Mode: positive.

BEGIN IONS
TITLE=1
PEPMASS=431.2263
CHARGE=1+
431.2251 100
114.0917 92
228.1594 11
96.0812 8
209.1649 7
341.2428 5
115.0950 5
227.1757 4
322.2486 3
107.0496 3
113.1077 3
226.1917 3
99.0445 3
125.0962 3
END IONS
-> Fragments with one fitting formula: 114.0917 C6H12NO+, 96.0812 C6H10N+. Elutes at 3.3 min.

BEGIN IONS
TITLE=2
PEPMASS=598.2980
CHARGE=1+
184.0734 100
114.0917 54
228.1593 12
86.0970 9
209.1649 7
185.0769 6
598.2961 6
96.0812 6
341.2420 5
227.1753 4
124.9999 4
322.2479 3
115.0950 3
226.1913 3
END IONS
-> Fragments with one fitting formula: 114.0917 C6H12NO+, 96.0812 C6H10N+, 86.0970 C5H12N+. Elutes at 3.3 min.

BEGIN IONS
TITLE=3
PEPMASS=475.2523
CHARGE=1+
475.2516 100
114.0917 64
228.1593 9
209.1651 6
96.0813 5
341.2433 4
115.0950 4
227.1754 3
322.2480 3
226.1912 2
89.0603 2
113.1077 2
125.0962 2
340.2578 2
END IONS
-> Fragments with one fitting formula: 114.0917 C6H12NO+, 96.0813 C6H10N+. Elutes at 3.4 min.

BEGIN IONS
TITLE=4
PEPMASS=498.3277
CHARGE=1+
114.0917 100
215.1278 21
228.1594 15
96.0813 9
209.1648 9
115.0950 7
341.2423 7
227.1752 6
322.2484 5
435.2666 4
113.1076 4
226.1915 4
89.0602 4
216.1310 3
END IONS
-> Tentative composition C23H48NO10+. The call may need more than this one scan. (p = 0.62). Elutes at 3.4 min.
Annotated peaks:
  228.1594: C12H22NO3+
  215.1278: C11H19O4+

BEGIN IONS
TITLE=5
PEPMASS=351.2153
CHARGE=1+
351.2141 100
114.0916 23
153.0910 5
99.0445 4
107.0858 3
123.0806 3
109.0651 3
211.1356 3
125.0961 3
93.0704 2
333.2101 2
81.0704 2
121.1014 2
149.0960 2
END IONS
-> Fragments with one fitting formula: 121.1014 C9H13+, 114.0916 C6H12NO+, 109.0651 C7H9O+, 107.0858 C8H11+, 99.0445 C5H7O2+, 93.0704 C7H9+, 81.0704 C6H9+. Elutes at 3.4 min.

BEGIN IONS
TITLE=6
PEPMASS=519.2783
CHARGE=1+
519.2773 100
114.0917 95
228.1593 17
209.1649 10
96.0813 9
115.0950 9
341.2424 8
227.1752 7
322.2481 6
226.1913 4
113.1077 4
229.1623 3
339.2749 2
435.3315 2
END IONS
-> Tentative composition C23H44NaO11+. This ion alone may not settle the call. Much of the strong signal is not assigned to this ion. Elutes at 3.4 min.

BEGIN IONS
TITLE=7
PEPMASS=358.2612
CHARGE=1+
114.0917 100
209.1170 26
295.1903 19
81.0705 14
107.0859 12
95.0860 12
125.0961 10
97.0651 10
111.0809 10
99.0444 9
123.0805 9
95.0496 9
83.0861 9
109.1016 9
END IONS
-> Fragments with one fitting formula: 114.0917 C6H12NO+, 111.0809 C7H11O+, 109.1016 C8H13+, 107.0859 C8H11+, 99.0444 C5H7O2+, 97.0651 C6H9O+, 95.0860 C7H11+, 95.0496 C6H7O+, 83.0861 C6H11+, 81.0705 C6H9+. Elutes at 3.5 min.

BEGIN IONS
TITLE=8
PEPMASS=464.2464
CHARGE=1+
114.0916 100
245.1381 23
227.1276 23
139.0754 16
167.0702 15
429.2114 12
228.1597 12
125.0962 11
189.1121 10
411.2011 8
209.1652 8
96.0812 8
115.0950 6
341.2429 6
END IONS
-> Tentative composition C21H38NO10+. This scan alone may not settle the call. (p = 0.56). Elutes at 3.5 min.
Annotated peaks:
  429.2114: C21H33O9+ (H2O + NH3 lost)
  411.2011: C21H31O8+ (2 H2O + NH3 lost)
  245.1381: C12H21O5+
  228.1597: C12H22NO3+
  227.1276: C12H19O4+
  189.1121: C9H17O4+
  167.0702: C9H11O3+
  139.0754: C8H11O2+
  125.0962: C8H13O+

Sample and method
Source given for the study: environmental samples
MS platform: Q Exactive
Study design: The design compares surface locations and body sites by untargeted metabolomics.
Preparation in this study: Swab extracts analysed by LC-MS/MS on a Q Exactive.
Run details: material: car surface swab
Study: MS Human habitat Group 3
Tags: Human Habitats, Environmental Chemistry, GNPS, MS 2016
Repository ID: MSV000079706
